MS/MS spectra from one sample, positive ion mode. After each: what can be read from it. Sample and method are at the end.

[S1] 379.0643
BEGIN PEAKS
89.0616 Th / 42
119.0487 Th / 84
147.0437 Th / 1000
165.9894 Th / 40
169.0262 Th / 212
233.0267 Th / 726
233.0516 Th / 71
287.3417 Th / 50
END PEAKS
Tentatively Coumaroyl + C6H9O8, O=C(C=Cc1ccc(O)cc1)OC(C(=O)O)C(O)C(O)C(O)C(=O)O (C15H16O10, [M+Na]+).
Peaks:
- 233.0267 = C6H10NaO8+
- 169.0262 = C9H6NaO2+
- 147.0437 = C9H7O2+
- 119.0487 = C8H7O+
Structure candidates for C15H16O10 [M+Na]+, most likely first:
- Coumaroyl + C6H9O8, O=C(C=Cc1ccc(O)cc1)OC(C(=O)O)C(O)C(O)C(O)C(=O)O: 0.67
- not listed: 0.33

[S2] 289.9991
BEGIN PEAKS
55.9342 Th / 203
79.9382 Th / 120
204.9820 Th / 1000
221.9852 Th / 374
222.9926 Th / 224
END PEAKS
Reads as inorganic or metal-containing ion.

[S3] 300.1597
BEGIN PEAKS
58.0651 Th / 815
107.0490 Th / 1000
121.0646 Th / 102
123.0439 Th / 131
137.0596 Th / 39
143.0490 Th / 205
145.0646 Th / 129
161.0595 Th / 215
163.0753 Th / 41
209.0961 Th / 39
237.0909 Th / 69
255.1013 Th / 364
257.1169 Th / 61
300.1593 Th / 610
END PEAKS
[M]+ of C18H22NO3, probably C[N+]1(C)CCc2cc(O)c(O)cc2C1Cc1ccc(O)cc1. Class: Isoquinolines and derivatives.
Peaks:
- 300.1593 = precursor
- 257.1169 = C16H17O3+
- 255.1013 = C16H15O3+
- 237.0909 = C16H13O2+
- 163.0753 = C10H11O2+
- 161.0595 = C10H9O2+
- 145.0646 = C10H9O+
- 143.0490 = C10H7O+
- 123.0439 = C7H7O2+
- 121.0646 = C8H9O+
- 107.0490 = C7H7O+ hydroxybenzyl
- 58.0651 = C3H8N+ dimethyliminium
Structure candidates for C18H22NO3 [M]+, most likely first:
- C[N+]1(C)CCc2cc(O)c(O)cc2C1Cc1ccc(O)cc1: 0.74
- not listed: 0.26

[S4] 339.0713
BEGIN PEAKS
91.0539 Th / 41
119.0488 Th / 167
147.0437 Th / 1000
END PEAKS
C15H15O9+; most likely C15H14O9 as [M+H]+. No structure assigned.
Peaks:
- 147.0437 = C9H7O2+
- 119.0488 = C8H7O+
- 91.0539 = C7H7+
Structure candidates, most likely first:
- 2-O-acetyl-trans-coutaric acid, CC(=O)OC(C(=O)O)C(OC(=O)C=Cc1ccc(O)cc1)C(=O)O as [M+H]+: 0.08
- Coumaroyl + C6H9O8, O=C(C=Cc1ccc(O)cc1)OC(C(=O)O)C(O)C(O)C(O)C(=O)O as [M+H-H2O]+: 0.04
- not listed: 0.88

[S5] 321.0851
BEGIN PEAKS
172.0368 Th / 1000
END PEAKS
Ion formula probably C16H14N2NaO4+. A better scan would help confirm this.
Peaks:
- 172.0368 = C8H7NNaO2+

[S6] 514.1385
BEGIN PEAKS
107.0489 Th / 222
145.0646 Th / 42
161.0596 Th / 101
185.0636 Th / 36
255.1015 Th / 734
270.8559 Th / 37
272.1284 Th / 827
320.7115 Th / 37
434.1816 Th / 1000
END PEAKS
C22H28NO11S+; most likely C22H27NO11S as [M+H]+. No structure assigned.
Peaks:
- 272.1284 = C16H18NO3+
- 255.1015 = C16H15O3+
- 161.0596 = C10H9O2+
- 145.0646 = C10H9O+
- 107.0489 = C7H7O+

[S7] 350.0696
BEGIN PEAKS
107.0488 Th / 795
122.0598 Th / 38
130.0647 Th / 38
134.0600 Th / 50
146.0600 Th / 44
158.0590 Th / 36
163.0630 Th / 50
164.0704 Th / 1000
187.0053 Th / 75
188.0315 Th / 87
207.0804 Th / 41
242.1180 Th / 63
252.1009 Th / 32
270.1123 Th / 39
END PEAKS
C16H16NO6S+; most likely C16H15NO6S as [M+H]+. No structure assigned.
Peaks:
- 242.1180 = C15H16NO2+
- 207.0804 = C15H11O+
- 187.0053 = C7H7O4S+
- 164.0704 = C9H10NO2+
- 146.0600 = C9H8NO+
- 134.0600 = C8H8NO+
- 107.0488 = C7H7O+

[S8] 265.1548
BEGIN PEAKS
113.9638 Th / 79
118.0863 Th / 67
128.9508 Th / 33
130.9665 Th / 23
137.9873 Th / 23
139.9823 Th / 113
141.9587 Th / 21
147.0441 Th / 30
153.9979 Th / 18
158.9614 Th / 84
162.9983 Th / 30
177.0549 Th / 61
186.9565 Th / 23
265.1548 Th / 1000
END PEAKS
The ion is C14H21N2O3+. A better scan would help confirm this.

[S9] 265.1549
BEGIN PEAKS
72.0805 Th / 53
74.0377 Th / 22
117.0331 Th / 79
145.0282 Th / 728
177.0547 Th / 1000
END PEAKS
Tentatively Feruloylputrescine, COc1cc(C=CC(=O)NCCCCN)ccc1O (C14H20N2O3, [M+H]+). Class: Cinnamic acids and derivatives.
Peaks:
- 177.0547 = C10H9O3+
- 145.0282 = C9H5O2+
- 117.0331 = C8H5O+
- 72.0805 = C4H10N+
Structure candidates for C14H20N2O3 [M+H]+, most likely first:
- Feruloylputrescine, COc1cc(C=CC(=O)NCCCCN)ccc1O: 0.65
- not listed: 0.35

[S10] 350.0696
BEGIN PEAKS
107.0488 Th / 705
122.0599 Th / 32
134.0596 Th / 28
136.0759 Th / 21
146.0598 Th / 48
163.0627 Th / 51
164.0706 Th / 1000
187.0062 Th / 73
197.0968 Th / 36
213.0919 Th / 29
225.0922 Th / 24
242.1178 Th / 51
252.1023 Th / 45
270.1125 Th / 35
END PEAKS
C16H16NO6S+; most likely C16H15NO6S as [M+H]+. No structure assigned.
Peaks:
- 252.1023 = C16H14NO2+
- 242.1178 = C15H16NO2+
- 187.0062 = C7H7O4S+
- 164.0706 = C9H10NO2+
- 146.0598 = C9H8NO+
- 107.0488 = C7H7O+

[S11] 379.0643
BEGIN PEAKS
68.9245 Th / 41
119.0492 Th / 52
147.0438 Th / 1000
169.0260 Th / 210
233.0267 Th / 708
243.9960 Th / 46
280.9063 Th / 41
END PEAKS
Tentatively Coumaroyl + C6H9O8, O=C(C=Cc1ccc(O)cc1)OC(C(=O)O)C(O)C(O)C(O)C(=O)O (C15H16O10, [M+Na]+).
Peaks:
- 233.0267 = C6H10NaO8+
- 169.0260 = C9H6NaO2+
- 147.0438 = C9H7O2+
- 119.0492 = C8H7O+
Structure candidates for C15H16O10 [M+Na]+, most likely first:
- Coumaroyl + C6H9O8, O=C(C=Cc1ccc(O)cc1)OC(C(=O)O)C(O)C(O)C(O)C(=O)O: 0.67
- not listed: 0.33

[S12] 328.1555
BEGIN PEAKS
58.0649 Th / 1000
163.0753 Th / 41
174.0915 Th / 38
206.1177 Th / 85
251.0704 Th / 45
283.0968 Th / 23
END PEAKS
C19H22NO4+; most likely C19H22NO4 as [M]+. No structure assigned.
Peaks:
- 251.0704 = C16H11O3+
- 206.1177 = C12H16NO2+
- 163.0753 = C10H11O2+
- 58.0649 = C3H8N+

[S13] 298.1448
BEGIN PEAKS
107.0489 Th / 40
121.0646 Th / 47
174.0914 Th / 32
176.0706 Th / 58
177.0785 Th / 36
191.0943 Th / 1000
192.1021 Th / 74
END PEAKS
C18H20NO3+; most likely C18H20NO3 as [M]+. No structure assigned.
Peaks:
- 192.1021 = C11H14NO2+
- 191.0943 = C11H13NO2+•
- 176.0706 = C10H10NO2+
- 121.0646 = C8H9O+
- 107.0489 = C7H7O+
Structure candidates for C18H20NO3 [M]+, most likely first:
- C[N+]1(C)C=Cc2cc(O)c(O)cc2C1Cc1ccc(O)cc1: 0.50
- not listed: 0.50

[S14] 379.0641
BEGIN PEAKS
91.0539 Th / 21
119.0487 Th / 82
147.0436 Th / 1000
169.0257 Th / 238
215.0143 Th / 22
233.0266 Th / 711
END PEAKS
Tentatively Coumaroyl + C6H9O8, O=C(C=Cc1ccc(O)cc1)OC(C(=O)O)C(O)C(O)C(O)C(=O)O (C15H16O10, [M+Na]+).
Peaks:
- 233.0266 = C6H10NaO8+
- 169.0257 = C9H6NaO2+
- 147.0436 = C9H7O2+
- 119.0487 = C8H7O+
Structure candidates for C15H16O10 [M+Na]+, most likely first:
- Coumaroyl + C6H9O8, O=C(C=Cc1ccc(O)cc1)OC(C(=O)O)C(O)C(O)C(O)C(=O)O: 0.67
- not listed: 0.33

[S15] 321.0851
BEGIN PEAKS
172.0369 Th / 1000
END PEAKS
Ion formula probably C16H14N2NaO4+.
Peaks:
- 172.0369 = C8H7NNaO2+

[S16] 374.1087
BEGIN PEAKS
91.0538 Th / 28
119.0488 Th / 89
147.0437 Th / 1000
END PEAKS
Likely Coumaroyl + C6H9O8, O=C(C=Cc1ccc(O)cc1)OC(C(=O)O)C(O)C(O)C(O)C(=O)O or a close isomer (C15H16O10, [M+NH4]+).
Peaks:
- 147.0437 = C9H7O2+
- 119.0488 = C8H7O+
Structure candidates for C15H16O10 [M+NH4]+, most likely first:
- Coumaroyl + C6H9O8, O=C(C=Cc1ccc(O)cc1)OC(C(=O)O)C(O)C(O)C(O)C(=O)O: 0.45
- O=C(C=Cc1ccc(OC(=O)C(O)CO)cc1)OOC(=O)C(O)CO: 0.03
- not listed: 0.52

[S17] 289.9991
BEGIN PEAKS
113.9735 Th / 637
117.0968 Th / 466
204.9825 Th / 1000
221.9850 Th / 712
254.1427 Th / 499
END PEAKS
Reads as inorganic or metal-containing ion.

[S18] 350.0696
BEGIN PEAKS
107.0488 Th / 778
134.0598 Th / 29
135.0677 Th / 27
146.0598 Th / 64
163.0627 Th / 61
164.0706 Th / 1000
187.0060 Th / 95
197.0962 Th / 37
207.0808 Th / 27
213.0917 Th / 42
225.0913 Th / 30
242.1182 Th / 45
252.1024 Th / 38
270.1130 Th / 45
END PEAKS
C16H16NO6S+; most likely C16H15NO6S as [M+H]+. No structure assigned.
Peaks:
- 187.0060 = C7H7O4S+
- 164.0706 = C9H10NO2+
- 146.0598 = C9H8NO+
- 107.0488 = C7H7O+

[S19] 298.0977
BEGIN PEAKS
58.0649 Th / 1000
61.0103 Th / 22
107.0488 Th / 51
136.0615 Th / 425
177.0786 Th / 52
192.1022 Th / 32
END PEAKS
[M+H]+ of C11H15N5O3S, probably 5'-methylthioadenosine, CSCC1OC(n2cnc3c(N)ncnc32)C(O)C1O.
Peaks:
- 136.0615 = C5H6N5+ protonated adenine
- 107.0488 = C7H7O+
- 58.0649 = C3H8N+
Structure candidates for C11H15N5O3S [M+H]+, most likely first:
- 5'-methylthioadenosine, CSCC1OC(n2cnc3c(N)ncnc32)C(O)C1O: 0.75
- not listed: 0.25

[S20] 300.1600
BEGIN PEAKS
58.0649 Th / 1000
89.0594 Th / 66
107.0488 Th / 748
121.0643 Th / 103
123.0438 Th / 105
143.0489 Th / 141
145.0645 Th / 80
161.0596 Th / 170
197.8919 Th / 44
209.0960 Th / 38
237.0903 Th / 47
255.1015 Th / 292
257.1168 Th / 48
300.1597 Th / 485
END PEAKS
[M]+ of C18H22NO3, probably C[N+]1(C)CCc2cc(O)c(O)cc2C1Cc1ccc(O)cc1. Class: Isoquinolines and derivatives.
Peaks:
- 300.1597 = precursor
- 257.1168 = C16H17O3+
- 255.1015 = C16H15O3+
- 237.0903 = C16H13O2+
- 161.0596 = C10H9O2+
- 145.0645 = C10H9O+
- 143.0489 = C10H7O+
- 123.0438 = C7H7O2+
- 121.0643 = C8H9O+
- 107.0488 = C7H7O+ hydroxybenzyl
- 58.0649 = C3H8N+ dimethyliminium
Structure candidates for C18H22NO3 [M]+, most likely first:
- C[N+]1(C)CCc2cc(O)c(O)cc2C1Cc1ccc(O)cc1: 0.75
- not listed: 0.25

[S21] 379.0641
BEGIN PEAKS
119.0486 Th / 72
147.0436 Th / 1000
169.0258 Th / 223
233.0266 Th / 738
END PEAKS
Tentatively Coumaroyl + C6H9O8, O=C(C=Cc1ccc(O)cc1)OC(C(=O)O)C(O)C(O)C(O)C(=O)O (C15H16O10, [M+Na]+).
Peaks:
- 233.0266 = C6H10NaO8+
- 169.0258 = C9H6NaO2+
- 147.0436 = C9H7O2+
- 119.0486 = C8H7O+
Structure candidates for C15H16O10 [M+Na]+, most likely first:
- Coumaroyl + C6H9O8, O=C(C=Cc1ccc(O)cc1)OC(C(=O)O)C(O)C(O)C(O)C(=O)O: 0.67
- not listed: 0.33

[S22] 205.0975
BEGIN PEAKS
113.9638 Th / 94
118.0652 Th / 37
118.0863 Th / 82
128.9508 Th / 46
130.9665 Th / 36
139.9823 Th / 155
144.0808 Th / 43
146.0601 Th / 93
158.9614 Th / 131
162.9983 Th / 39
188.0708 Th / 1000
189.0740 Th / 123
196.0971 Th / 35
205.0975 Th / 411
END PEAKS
Tentatively 2-(1H-indol-3-ylmethylamino)acetic acid, O=C(O)CNCc1c[nH]c2ccccc12 (C11H12N2O2, [M+H]+).
Peaks:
- 205.0975 = precursor
- 188.0708 = C11H10NO2+
- 146.0601 = C9H8NO+
- 144.0808 = C10H10N+
Structure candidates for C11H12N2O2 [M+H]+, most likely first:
- 2-(1H-indol-3-ylmethylamino)acetic acid, O=C(O)CNCc1c[nH]c2ccccc12: 0.51
- Tryptophan, NC(Cc1c[nH]c2ccccc12)C(=O)O: 0.13
- not listed: 0.36

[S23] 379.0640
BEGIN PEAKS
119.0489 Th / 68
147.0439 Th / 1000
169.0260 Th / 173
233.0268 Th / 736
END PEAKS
Tentatively Coumaroyl + C6H9O8, O=C(C=Cc1ccc(O)cc1)OC(C(=O)O)C(O)C(O)C(O)C(=O)O (C15H16O10, [M+Na]+).
Peaks:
- 233.0268 = C6H10NaO8+
- 169.0260 = C9H6NaO2+
- 147.0439 = C9H7O2+
- 119.0489 = C8H7O+
Structure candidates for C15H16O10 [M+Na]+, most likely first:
- Coumaroyl + C6H9O8, O=C(C=Cc1ccc(O)cc1)OC(C(=O)O)C(O)C(O)C(O)C(=O)O: 0.67
- not listed: 0.33

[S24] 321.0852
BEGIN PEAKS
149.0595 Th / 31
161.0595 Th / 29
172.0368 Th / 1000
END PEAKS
Ion formula probably C16H14N2NaO4+. A better scan would help confirm this.
Peaks:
- 172.0368 = C8H7NNaO2+

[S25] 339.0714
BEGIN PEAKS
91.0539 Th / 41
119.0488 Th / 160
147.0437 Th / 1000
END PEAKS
C15H15O9+; most likely C15H14O9 as [M+H]+. No structure assigned.
Peaks:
- 147.0437 = C9H7O2+
- 119.0488 = C8H7O+
- 91.0539 = C7H7+
Structure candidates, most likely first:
- 2-O-acetyl-trans-coutaric acid, CC(=O)OC(C(=O)O)C(OC(=O)C=Cc1ccc(O)cc1)C(=O)O as [M+H]+: 0.08
- Coumaroyl + C6H9O8, O=C(C=Cc1ccc(O)cc1)OC(C(=O)O)C(O)C(O)C(O)C(=O)O as [M+H-H2O]+: 0.04
- not listed: 0.88

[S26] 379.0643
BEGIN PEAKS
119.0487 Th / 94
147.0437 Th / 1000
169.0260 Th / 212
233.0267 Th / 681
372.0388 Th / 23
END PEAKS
Tentatively Coumaroyl + C6H9O8, O=C(C=Cc1ccc(O)cc1)OC(C(=O)O)C(O)C(O)C(O)C(=O)O (C15H16O10, [M+Na]+).
Peaks:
- 233.0267 = C6H10NaO8+
- 169.0260 = C9H6NaO2+
- 147.0437 = C9H7O2+
- 119.0487 = C8H7O+
Structure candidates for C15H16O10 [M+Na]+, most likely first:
- Coumaroyl + C6H9O8, O=C(C=Cc1ccc(O)cc1)OC(C(=O)O)C(O)C(O)C(O)C(=O)O: 0.67
- not listed: 0.33

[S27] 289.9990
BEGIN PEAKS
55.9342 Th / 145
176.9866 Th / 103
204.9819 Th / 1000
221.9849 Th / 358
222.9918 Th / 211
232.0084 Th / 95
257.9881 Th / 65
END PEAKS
Reads as inorganic or metal-containing ion.

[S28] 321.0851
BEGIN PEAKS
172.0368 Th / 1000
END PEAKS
Ion formula probably C16H14N2NaO4+. A better scan would help confirm this.
Peaks:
- 172.0368 = C8H7NNaO2+

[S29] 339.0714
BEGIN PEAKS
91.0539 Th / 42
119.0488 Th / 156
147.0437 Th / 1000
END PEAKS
C15H15O9+; most likely C15H14O9 as [M+H]+. No structure assigned.
Peaks:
- 147.0437 = C9H7O2+
- 119.0488 = C8H7O+
- 91.0539 = C7H7+
Structure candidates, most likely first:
- 2-O-acetyl-trans-coutaric acid, CC(=O)OC(C(=O)O)C(OC(=O)C=Cc1ccc(O)cc1)C(=O)O as [M+H]+: 0.08
- Coumaroyl + C6H9O8, O=C(C=Cc1ccc(O)cc1)OC(C(=O)O)C(O)C(O)C(O)C(=O)O as [M+H-H2O]+: 0.04
- not listed: 0.88
